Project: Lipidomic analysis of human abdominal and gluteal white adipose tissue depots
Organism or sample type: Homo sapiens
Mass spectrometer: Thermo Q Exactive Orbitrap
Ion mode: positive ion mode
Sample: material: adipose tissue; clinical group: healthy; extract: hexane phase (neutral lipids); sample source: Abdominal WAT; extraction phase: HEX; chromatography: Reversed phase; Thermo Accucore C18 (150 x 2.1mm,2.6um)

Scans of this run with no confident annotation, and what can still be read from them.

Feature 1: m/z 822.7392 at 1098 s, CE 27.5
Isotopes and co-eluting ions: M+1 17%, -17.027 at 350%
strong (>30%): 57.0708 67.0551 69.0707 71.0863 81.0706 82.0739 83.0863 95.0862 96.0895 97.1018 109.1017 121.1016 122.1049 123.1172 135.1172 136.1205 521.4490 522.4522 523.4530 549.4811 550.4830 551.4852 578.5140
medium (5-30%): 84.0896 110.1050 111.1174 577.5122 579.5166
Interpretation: Fragments with one fitting formula: 109.1017 C8H13+, 95.0862 C7H11+, 83.0863 C6H11+, 81.0706 C6H9+, 69.0707 C5H9+.

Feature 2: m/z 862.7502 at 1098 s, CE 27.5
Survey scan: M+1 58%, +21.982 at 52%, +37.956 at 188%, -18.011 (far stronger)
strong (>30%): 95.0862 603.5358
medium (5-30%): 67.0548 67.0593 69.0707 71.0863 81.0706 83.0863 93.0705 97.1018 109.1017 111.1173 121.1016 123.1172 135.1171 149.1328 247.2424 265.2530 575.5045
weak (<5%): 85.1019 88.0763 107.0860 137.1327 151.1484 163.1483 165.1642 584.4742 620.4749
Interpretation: Tentative composition C53H100NO7+. Another ion of the same compound would help confirm this.

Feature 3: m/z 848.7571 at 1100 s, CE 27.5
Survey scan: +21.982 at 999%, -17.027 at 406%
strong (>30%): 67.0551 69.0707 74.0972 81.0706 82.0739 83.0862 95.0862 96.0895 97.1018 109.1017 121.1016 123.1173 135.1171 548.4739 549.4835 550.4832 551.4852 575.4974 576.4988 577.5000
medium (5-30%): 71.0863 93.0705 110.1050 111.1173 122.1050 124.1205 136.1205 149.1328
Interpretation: Fragments with one fitting formula: 95.0862 C7H11+, 83.0862 C6H11+, 81.0706 C6H9+, 74.0972 C4H12N+, 67.0551 C5H7+.

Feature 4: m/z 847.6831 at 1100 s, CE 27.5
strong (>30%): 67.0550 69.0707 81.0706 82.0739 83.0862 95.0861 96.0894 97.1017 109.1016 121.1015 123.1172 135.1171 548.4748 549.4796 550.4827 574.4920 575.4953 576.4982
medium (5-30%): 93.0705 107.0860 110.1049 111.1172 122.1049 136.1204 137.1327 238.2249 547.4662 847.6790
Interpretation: Tentative composition C53H92NaO6+. The spectrum may be mixed.

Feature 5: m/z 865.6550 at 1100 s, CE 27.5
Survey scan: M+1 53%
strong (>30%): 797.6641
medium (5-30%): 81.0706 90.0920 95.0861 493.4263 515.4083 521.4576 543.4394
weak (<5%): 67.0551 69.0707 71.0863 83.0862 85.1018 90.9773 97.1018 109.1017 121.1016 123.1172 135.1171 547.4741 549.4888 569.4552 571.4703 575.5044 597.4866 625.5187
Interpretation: Fragments with one fitting formula: 95.0861 C7H11+, 90.0920 C4H12NO+, 81.0706 C6H9+.

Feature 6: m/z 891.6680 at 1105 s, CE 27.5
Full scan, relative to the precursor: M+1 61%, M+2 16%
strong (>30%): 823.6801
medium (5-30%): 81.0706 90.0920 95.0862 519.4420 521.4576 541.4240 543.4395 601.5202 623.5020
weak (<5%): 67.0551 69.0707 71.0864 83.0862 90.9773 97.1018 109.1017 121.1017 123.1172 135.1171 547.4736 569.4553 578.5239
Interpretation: Fragments with one fitting formula: 95.0862 C7H11+, 90.0920 C4H12NO+, 81.0706 C6H9+.

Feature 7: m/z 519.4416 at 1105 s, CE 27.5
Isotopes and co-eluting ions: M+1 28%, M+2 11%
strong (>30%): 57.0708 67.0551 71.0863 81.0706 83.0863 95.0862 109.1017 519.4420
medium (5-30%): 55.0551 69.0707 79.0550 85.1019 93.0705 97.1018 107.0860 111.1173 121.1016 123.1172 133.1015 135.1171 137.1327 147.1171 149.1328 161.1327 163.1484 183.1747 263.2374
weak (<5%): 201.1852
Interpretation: Tentative composition C33H59O4+.

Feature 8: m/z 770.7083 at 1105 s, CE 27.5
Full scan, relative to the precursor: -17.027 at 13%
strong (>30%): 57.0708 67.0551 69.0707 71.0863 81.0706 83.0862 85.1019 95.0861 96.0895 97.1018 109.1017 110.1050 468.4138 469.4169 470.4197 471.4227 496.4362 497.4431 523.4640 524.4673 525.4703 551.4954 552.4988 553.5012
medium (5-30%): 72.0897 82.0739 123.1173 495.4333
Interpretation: Fragments with one fitting formula: 109.1017 C8H13+, 95.0861 C7H11+, 85.1019 C6H13+, 81.0706 C6H9+, 71.0863 C5H11+.

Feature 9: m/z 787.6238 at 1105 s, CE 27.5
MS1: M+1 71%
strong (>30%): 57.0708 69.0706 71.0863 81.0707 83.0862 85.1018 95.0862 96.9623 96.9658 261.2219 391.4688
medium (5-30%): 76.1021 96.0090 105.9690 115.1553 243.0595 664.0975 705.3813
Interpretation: Ion formula C47H88KO6+; adduct and structure open. Another ion of the same compound would help confirm this.

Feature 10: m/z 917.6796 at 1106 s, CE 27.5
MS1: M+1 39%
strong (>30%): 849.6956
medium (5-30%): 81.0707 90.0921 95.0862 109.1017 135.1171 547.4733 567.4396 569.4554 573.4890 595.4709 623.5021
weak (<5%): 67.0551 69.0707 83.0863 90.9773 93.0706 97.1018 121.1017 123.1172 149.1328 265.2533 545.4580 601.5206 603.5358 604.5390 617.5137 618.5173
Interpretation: Fragments with one fitting formula: 109.1017 C8H13+, 95.0862 C7H11+, 90.0921 C4H12NO+, 81.0707 C6H9+.

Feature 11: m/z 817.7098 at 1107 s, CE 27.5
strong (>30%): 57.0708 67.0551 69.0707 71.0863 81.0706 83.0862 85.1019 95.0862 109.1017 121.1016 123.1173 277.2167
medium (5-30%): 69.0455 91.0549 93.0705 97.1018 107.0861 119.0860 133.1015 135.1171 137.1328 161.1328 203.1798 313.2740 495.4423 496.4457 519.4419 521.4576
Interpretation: Tentative composition C51H94NO6+.

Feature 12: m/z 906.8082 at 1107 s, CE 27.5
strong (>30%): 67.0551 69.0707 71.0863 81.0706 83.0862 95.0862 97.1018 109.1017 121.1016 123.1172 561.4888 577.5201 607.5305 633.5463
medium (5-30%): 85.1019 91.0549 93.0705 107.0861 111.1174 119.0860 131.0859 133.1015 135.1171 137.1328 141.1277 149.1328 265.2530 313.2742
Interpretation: Tentative composition C56H106NO7+. What was isolated is the M+2 isotope of that ion. The spectrum may be mixed.

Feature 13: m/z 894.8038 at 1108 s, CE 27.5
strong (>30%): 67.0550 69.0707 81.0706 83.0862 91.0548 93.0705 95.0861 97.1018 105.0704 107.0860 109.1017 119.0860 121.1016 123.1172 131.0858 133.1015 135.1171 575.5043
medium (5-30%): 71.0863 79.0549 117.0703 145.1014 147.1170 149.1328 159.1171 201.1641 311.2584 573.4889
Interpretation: Tentative composition C55H106NO7+. What was isolated is the M+2 isotope of that ion. The spectrum may be mixed.

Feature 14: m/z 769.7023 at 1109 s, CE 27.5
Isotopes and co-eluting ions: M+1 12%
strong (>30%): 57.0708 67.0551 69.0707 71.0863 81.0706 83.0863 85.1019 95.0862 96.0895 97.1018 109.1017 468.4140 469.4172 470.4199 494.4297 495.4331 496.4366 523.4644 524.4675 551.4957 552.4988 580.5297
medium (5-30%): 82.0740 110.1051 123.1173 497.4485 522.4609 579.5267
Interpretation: Ion formula C46H93N2O6+; adduct and structure open. Another ion of the same compound would help confirm this.

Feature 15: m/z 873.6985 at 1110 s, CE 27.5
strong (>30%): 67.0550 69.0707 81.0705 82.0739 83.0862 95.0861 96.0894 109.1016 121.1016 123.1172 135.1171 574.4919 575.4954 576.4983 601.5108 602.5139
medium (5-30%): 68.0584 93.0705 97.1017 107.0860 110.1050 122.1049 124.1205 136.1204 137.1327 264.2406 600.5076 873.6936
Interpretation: Tentative composition C55H94NaO6+. The spectrum may be mixed.

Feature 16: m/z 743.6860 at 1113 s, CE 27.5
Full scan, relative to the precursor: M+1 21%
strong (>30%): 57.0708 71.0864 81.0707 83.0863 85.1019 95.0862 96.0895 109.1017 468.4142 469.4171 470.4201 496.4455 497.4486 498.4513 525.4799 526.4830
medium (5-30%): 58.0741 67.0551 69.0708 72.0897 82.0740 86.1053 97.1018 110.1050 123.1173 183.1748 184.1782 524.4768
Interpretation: Fragments with one fitting formula: 109.1017 C8H13+, 95.0862 C7H11+, 85.1019 C6H13+, 81.0707 C6H9+, 71.0864 C5H11+.

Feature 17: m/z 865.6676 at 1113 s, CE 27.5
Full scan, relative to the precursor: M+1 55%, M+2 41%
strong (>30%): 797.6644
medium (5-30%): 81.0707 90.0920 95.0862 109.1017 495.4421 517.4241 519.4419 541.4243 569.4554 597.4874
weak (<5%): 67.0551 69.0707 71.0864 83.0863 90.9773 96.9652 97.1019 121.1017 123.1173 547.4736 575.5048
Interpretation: Ion formula C53H94KO6+; adduct and structure open. Another ion of the same compound would help confirm this.

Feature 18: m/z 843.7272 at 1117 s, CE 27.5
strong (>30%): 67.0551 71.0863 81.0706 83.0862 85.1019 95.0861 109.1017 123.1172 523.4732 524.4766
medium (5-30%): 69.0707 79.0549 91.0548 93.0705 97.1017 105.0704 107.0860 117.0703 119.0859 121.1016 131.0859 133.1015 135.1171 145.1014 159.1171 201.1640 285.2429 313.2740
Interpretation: Tentative composition C53H96NO6+.

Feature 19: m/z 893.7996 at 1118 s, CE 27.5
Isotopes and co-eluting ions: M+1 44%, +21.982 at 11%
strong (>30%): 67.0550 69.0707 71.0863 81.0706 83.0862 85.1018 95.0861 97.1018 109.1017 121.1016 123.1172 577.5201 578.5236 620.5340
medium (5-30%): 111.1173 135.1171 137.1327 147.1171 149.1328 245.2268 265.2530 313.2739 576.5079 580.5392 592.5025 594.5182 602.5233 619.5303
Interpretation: Tentative composition C55H106NO7+.
